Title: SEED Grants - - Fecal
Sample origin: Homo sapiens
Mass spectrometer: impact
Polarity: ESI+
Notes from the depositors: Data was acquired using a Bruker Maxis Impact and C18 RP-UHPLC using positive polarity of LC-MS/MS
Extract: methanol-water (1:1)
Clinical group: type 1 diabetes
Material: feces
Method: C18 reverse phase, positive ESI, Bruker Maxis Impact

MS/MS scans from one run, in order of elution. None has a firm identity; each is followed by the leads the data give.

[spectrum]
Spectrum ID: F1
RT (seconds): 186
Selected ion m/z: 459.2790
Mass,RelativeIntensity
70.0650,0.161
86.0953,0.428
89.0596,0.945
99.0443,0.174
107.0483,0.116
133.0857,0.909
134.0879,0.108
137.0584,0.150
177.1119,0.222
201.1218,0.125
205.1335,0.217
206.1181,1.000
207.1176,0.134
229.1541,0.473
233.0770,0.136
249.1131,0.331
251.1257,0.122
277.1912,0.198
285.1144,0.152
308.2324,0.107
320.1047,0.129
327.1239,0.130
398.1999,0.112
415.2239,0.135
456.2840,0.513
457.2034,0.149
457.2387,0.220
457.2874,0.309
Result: Fragments with one fitting formula: 89.0596 C4H9O2+, 86.0953 C5H12N+, 70.0650 C4H8N+. Commonly read as 89.0596 (polyethylene glycol unit), 86.0953 (leucine or isoleucine immonium), 70.0650 (proline immonium), though other structures fit.

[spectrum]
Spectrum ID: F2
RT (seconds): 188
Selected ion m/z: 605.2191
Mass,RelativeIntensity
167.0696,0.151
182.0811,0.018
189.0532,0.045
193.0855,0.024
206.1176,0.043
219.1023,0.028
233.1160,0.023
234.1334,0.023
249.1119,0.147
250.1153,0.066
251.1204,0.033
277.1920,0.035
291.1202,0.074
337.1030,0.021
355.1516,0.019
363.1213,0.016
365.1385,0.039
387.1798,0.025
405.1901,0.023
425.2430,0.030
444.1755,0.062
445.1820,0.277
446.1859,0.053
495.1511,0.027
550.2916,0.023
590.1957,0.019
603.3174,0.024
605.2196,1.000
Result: [M+Na]+ of C28H38O13; a weak lead is Lyoniresinol 9'-glucoside, COc1cc(C2c3c(cc(OC)c(O)c3OC)CC(CO)C2COC2OC(CO)C(O)C(O)C2O)cc(OC)c1O or something close to it. This scan alone may not settle the call.
Possible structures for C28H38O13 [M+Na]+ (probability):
  Lyoniresinol 9'-glucoside, COc1cc(C2c3c(cc(OC)c(O)c3OC)CC(CO)C2COC2OC(CO)C(O)C(O)C2O)cc(OC)c1O, p=0.66
  other, p=0.34
Fragment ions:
  167.0696 C9H11O3+
  193.0855 C11H13O3+
  219.1023 C13H15O3+
  337.1030 C18H18NaO5+
  605.2196 precursor

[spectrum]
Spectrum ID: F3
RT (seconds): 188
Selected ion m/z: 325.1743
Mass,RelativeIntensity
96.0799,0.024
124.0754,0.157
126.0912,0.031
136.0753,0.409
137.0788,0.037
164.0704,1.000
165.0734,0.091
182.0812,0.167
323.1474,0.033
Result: Best ion formula, uncertain: C16H25N2O5+. This spectrum alone may not be enough to confirm it.
Fragment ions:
  124.0754 C7H10NO+
  136.0753 C8H10NO+
  164.0704 C9H10NO2+
  182.0812 C9H12NO3+
